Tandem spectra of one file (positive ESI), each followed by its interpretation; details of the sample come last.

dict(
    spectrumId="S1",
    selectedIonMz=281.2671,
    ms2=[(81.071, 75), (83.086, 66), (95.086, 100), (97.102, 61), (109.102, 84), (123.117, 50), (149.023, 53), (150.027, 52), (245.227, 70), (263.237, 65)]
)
Tentative composition C18H34NO+. What was isolated is the M+1 isotope of that ion. Elutes at 5.0 min.

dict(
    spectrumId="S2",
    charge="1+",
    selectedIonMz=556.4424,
    ms2=[(57.071, 16, "C4H9+"), (71.086, 21, "C5H11+"), (73.066, 8, "C4H9O+"), (85.102, 20, "C6H13+"), (89.060, 100, "C4H9O2+"), (107.071, 7, "C4H11O3+"), (130.086, 9), (133.086, 52, "C6H13O3+"), (177.112, 9, "C8H17O4+"), (283.263, 11, "C18H35O2+")]
)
[M+NH4]+ of C28H58O9; probably Octaethylene glycol monododecyl ether, CCCCCCCCCCCCOCCOCCOCCOCCOCCOCCOCCOCCO or a near isomer. Class: Organooxygen compounds. Elutes at 5.0 min.
Chance of each structure for C28H58O9 [M+NH4]+: Octaethylene glycol monododecyl ether, CCCCCCCCCCCCOCCOCCOCCOCCOCCOCCOCCOCCO (74%); none of these (26%)

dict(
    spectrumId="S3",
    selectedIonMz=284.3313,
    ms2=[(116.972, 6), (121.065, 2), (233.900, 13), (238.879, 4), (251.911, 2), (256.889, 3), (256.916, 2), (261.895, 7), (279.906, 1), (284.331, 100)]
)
Reads as inorganic or metal-containing ion. Elutes at 5.0 min.

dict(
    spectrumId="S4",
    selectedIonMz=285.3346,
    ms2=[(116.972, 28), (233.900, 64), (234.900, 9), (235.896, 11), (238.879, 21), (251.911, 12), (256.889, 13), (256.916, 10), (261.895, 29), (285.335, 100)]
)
Reads as inorganic or metal-containing ion. Elutes at 5.0 min.

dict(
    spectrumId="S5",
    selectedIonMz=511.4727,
    ms2=[(57.071, 50, "C4H9+"), (71.086, 68, "C5H11+"), (85.102, 58, "C6H13+"), (89.060, 100), (99.117, 13, "C7H15+"), (101.060, 22, "C5H9O2+"), (111.044, 22, "C6H7O2+"), (129.055, 38, "C6H9O3+"), (133.086, 53), (147.065, 29, "C6H11O4+")]
)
Ion formula C32H63O4+; adduct and structure open. Class: Fatty Acyls. This scan alone may not settle the call. Elutes at 5.0 min.

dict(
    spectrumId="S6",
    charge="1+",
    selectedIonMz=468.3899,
    ms2=[(57.071, 17, "C4H9+"), (71.086, 21, "C5H11+"), (73.066, 4, "C4H9O+"), (85.102, 21, "C6H13+"), (89.060, 100), (99.117, 4, "C7H15+"), (107.071, 6, "C4H11O3+"), (130.087, 9), (133.086, 49), (177.112, 9)]
)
[M+NH4]+ of C24H50O7; a weak lead is Hexaethylene glycol monododecyl ether, CCCCCCCCCCCCOCCOCCOCCOCCOCCOCCO or something close to it. Class: Organooxygen compounds. Elutes at 5.0 min.
Chance of each structure for C24H50O7 [M+NH4]+: Hexaethylene glycol monododecyl ether, CCCCCCCCCCCCOCCOCCOCCOCCOCCOCCO (56%); none of these (44%)

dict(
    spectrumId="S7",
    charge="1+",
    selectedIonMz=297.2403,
    ms2=[(69.071, 3, "C5H9+"), (81.071, 3, "C6H9+"), (83.086, 3, "C6H11+"), (95.086, 5, "C7H11+"), (97.102, 4, "C7H13+"), (109.102, 4, "C8H13+"), (121.101, 3, "C9H13+"), (123.117, 2, "C9H15+"), (239.237, 4, "C16H31O+ (H3NaO2 lost)"), (297.240, 100, "precursor")]
)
C16H34NaO3+; most likely C16H34O3 as [M+Na]+. No structure assigned. This ion alone may not settle the call. Elutes at 5.1 min.

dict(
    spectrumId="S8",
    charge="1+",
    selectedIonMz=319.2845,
    ms2=[(57.071, 20, "C4H9+"), (71.086, 23, "C5H11+"), (85.102, 18, "C6H13+"), (89.060, 100), (107.071, 7, "C4H11O3+"), (130.087, 4), (133.086, 12), (151.097, 9, "C6H15O4+"), (282.316, 47), (283.319, 8)]
)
[M+H]+ of C18H38O4; probably Triethylene Glycol Monododecyl Ether, CCCCCCCCCCCCOCCOCCOCCO or a near isomer. Class: Organooxygen compounds. Elutes at 5.1 min.
Chance of each structure for C18H38O4 [M+H]+: Triethylene Glycol Monododecyl Ether, CCCCCCCCCCCCOCCOCCOCCO (73%); none of these (27%)

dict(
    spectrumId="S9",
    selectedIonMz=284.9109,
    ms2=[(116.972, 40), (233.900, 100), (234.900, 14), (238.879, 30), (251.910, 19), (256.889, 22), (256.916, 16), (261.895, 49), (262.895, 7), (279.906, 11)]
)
Reads as inorganic or metal-containing ion. Elutes at 5.1 min.

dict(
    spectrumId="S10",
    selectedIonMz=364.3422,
    ms2=[(57.071, 22, "C4H9+"), (71.086, 30, "C5H11+"), (85.102, 18, "C6H13+"), (89.060, 100), (107.071, 9, "C4H11O3+"), (130.087, 4), (133.086, 26), (151.097, 6, "C6H15O4+")]
)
[M+NH4]+ of C20H42O4; a weak lead is 2-[2-(2-tetradecoxyethoxy)ethoxy]ethanol, CCCCCCCCCCCCCCOCCOCCOCCO or something close to it. Class: Organooxygen compounds. Elutes at 5.1 min.
Chance of each structure for C20H42O4 [M+NH4]+: 2-[2-(2-tetradecoxyethoxy)ethoxy]ethanol, CCCCCCCCCCCCCCOCCOCCOCCO (62%); none of these (38%)

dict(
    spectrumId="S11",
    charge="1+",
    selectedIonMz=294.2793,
    ms2=[(69.071, 62, "C5H9+"), (81.071, 56, "C6H9+"), (83.086, 71, "C6H11+"), (95.086, 71, "C7H11+"), (97.102, 61, "C7H13+"), (109.102, 56, "C8H13+"), (114.092, 59, "C6H12NO+"), (128.107, 66, "C7H14NO+"), (142.123, 49, "C8H16NO+"), (294.280, 100, "precursor")]
)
Tentatively the lipid FA 18:2 amide of methylamine (C19H35NO, [M+H]+). Elutes at 5.1 min.

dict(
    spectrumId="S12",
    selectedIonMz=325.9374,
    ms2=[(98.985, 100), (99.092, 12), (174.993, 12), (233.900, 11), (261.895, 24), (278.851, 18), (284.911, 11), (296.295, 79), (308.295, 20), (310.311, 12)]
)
Reads as inorganic or metal-containing ion. Elutes at 5.1 min.

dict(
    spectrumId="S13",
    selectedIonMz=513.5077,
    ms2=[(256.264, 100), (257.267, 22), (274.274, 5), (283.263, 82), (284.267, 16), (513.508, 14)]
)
Ion formula C32H66NO3+; adduct and structure open. What was isolated is the M+1 isotope of that ion. Elutes at 5.1 min.

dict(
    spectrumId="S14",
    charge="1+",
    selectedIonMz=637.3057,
    ms2=[(57.071, 13, "C4H9+"), (106.087, 22), (147.117, 13, "C11H15+"), (337.024, 56, "C11H15O8P2+"), (393.087, 58, "C15H23O8P2+"), (469.118, 34, "C21H27O8P2+"), (525.181, 100, "C25H35O8P2+"), (526.185, 18), (581.243, 75, "C29H43O8P2+ (C4H8 lost)"), (582.248, 20)]
)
Tentative composition C33H51O8P2+. Elutes at 5.1 min.
Chance of each structure for C33H50O8P2 [M+H]+: CC(C)(C)c1ccc(OP2(=O)OCC3(CO2)COP(=O)(Oc2ccc(C(C)(C)C)cc2C(C)(C)C)OC3)c(C(C)(C)C)c1 (47%); none of these (53%)

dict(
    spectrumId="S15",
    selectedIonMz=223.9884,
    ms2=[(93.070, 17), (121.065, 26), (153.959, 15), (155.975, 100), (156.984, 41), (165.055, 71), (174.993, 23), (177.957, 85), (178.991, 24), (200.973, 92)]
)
Unknown. Elutes at 5.2 min.

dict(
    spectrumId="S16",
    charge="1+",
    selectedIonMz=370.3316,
    ms2=[(70.066, 5, "C4H8N+"), (88.076, 48, "C4H10NO+"), (106.087, 100, "C4H12NO2+"), (129.055, 9, "C6H9O3+"), (147.065, 11), (309.279, 14, "C20H37O2+ (C2H7NO lost)"), (310.275, 26, "C19H36NO2+ (C3H8O lost)"), (313.144, 9), (327.078, 23), (328.081, 6)]
)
Probably FA 18:1 amide of diethanolamine, C22H43NO3, as [M+H]+. Elutes at 5.2 min.

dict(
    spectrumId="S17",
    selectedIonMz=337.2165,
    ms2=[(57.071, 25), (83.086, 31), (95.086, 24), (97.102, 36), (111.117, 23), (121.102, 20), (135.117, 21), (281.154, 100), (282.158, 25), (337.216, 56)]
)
Losses from the precursor: C4H8 to 281.154. Small ions: 135.117 C10H15+, 121.102 C9H13+, 111.117 C8H15+, 97.102 C7H13+, 95.086 C7H11+, 83.086 C6H11+, 57.071 C4H9+. Elutes at 5.2 min.

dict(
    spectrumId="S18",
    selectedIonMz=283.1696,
    ms2=[(57.071, 18, "C4H9+"), (116.972, 11), (121.065, 100, "C8H9O+"), (175.112, 15, "C12H15O+"), (227.107, 17, "C15H15O2+ (C4H8 lost)"), (231.901, 21), (233.900, 28), (236.879, 14), (261.895, 15), (283.169, 43, "precursor")]
)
Tentative composition C19H23O2+. This spectrum alone may not be enough to confirm it. Elutes at 5.2 min.

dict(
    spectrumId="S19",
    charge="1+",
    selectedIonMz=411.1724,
    ms2=[(327.078, 100, "C18H16O4P+ (C6H12 lost)"), (328.082, 15), (369.125, 17, "C21H22O4P+ (C3H6 lost)")]
)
C24H28O4P+; most likely C24H27O4P as [M+H]+. No structure assigned. Class: Organic phosphoric acids and derivatives. Elutes at 5.2 min.
Chance of each structure for C24H27O4P [M+H]+: Bis(2-isopropylphenyl) phenyl phosphate, CC(C)c1ccccc1OP(=O)(Oc1ccccc1)Oc1ccccc1C(C)C (18%); none of these (82%)

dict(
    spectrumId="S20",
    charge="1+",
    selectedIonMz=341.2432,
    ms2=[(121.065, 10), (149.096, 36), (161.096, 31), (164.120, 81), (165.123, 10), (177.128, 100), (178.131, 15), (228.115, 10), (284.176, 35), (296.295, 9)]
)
Candidate ion formulas, none certain: C18H33N2O4+ (score 0.52, explains 63%). If right, neutral C18H32N2O4, [M+H]+. Assuming C18H33N2O4+: fragment formulas: 177.128 C12H17O+, 161.096 C11H13O+, 149.096 C10H13O+, 121.065 C8H9O+. Elutes at 5.2 min.

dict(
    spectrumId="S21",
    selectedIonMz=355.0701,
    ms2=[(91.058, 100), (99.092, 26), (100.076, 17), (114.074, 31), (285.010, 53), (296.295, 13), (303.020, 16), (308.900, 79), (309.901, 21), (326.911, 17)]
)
Small ions: 100.076 C5H10NO+, 99.092 C5H11N2+. Elutes at 5.3 min.

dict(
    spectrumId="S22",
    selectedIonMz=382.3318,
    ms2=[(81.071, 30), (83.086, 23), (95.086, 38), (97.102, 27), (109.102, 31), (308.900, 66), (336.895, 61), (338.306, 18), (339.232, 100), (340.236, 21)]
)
C23H44NO3+; most likely C23H40O3 as [M+NH4]+. No structure assigned. Some main peaks are unassigned, so the spectrum may be mixed. Elutes at 5.3 min.

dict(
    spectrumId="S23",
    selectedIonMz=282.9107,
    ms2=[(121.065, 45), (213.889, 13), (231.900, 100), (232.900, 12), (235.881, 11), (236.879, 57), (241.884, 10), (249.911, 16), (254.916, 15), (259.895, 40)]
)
Reads as inorganic or metal-containing ion. Elutes at 5.3 min.

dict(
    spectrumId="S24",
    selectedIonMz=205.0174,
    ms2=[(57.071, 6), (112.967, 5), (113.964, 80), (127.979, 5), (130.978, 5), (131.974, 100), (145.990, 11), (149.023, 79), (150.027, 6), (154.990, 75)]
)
Reads as inorganic or metal-containing ion. Elutes at 5.3 min.

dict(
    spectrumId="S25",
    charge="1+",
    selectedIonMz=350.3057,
    ms2=[(60.082, 65, "C3H10N+"), (71.086, 13, "C5H11+"), (95.086, 9, "C7H11+"), (99.081, 18, "C6H11O+"), (109.065, 11, "C7H9O+"), (165.128, 100, "C11H17O+"), (191.143, 14, "C13H19O+"), (252.232, 17, "C16H30NO+ (C6H10O lost)"), (289.216, 48), (291.232, 24, "C19H31O2+ (C3H9N lost)")]
)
Tentative composition C22H40NO2+. Elutes at 5.3 min.

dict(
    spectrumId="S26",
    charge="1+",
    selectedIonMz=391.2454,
    ms2=[(57.071, 3, "C4H9+"), (71.086, 5, "C5H11+"), (72.082, 3), (149.024, 37, "C8H5O3+"), (150.027, 2), (167.035, 3, "C8H7O4+"), (363.251, 11, "C20H36NaO4+ (CO lost)"), (364.254, 2), (391.246, 100, "precursor")]
)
Tentative composition C21H36NaO5+. This spectrum alone may not be enough to confirm it. Elutes at 5.4 min.
Chance of each structure for C21H36O5 [M+Na]+: 1,2r-diacetoxy-4r-hydroxy-n-heptadeca-16-yne, C#CCCCCCCCCCCCC(O)CC(COC(C)=O)OC(C)=O (5%); [(2R,4R)-2-acetyloxy-1-hydroxyheptadec-16-yn-4-yl] acetate, C#CCCCCCCCCCCCC(CC(CO)OC(C)=O)OC(C)=O (5%); none of these (90%)

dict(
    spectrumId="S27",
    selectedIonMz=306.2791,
    ms2=[(72.045, 57, "C3H6NO+"), (81.071, 64, "C6H9+"), (95.086, 87, "C7H11+"), (109.102, 60, "C8H13+"), (114.092, 36, "C6H12NO+"), (123.117, 30, "C9H15+"), (128.107, 34, "C7H14NO+"), (142.123, 37, "C8H16NO+"), (156.138, 32, "C9H18NO+"), (306.279, 100, "precursor")]
)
Probably FA 18:3 amide of dimethylamine, C20H35NO, as [M+H]+. Elutes at 5.4 min.

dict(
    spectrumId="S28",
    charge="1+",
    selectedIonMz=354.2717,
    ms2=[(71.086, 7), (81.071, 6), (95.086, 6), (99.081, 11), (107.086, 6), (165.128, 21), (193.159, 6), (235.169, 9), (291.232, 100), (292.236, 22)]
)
C21H37O4+; most likely C21H36O4 as [M+H]+. No structure assigned. What was isolated is the M+1 isotope of that ion. Elutes at 5.4 min.

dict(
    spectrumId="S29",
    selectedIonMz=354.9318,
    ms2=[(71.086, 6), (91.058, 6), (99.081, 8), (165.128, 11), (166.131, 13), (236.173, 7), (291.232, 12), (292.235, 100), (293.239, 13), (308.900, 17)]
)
Reads as inorganic or metal-containing ion. This scan alone may not settle the call. Elutes at 5.4 min.

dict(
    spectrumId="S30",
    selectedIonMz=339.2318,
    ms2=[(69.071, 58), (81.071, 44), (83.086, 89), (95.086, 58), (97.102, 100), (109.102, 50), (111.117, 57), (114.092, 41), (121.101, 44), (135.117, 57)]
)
Small ions: 135.117 C10H15+, 121.101 C9H13+, 114.092 C6H12NO+, 111.117 C8H15+, 109.102 C8H13+, 97.102 C7H13+, 95.086 C7H11+, 83.086 C6H11+, 81.071 C6H9+, 69.071 C5H9+. Elutes at 5.4 min.

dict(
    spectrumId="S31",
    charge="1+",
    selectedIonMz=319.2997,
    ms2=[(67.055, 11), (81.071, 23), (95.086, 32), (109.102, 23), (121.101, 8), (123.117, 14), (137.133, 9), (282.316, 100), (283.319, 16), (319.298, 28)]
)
Ion formula C22H39O+; adduct and structure open. Elutes at 5.4 min.

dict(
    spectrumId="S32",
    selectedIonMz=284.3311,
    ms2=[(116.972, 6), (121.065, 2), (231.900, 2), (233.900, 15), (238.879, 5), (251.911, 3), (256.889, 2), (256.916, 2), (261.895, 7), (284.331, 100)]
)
Reads as inorganic or metal-containing ion. Elutes at 5.4 min.

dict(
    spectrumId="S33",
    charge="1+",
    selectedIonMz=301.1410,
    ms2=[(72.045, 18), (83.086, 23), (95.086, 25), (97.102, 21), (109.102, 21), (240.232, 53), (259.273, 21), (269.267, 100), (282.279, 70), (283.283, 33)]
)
Tentative composition C16H22NaO4+. Elutes at 5.4 min.

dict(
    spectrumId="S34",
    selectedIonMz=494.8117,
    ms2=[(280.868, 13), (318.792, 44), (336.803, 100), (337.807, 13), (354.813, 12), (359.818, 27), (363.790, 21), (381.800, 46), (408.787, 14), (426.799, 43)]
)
Reads as inorganic or metal-containing ion. Elutes at 5.4 min.

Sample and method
Organism: Mus musculus
Instrument: Q Exactive Plus
Treatment: acetamiprid
Strain: Neuro-2a
Material: cells
Title: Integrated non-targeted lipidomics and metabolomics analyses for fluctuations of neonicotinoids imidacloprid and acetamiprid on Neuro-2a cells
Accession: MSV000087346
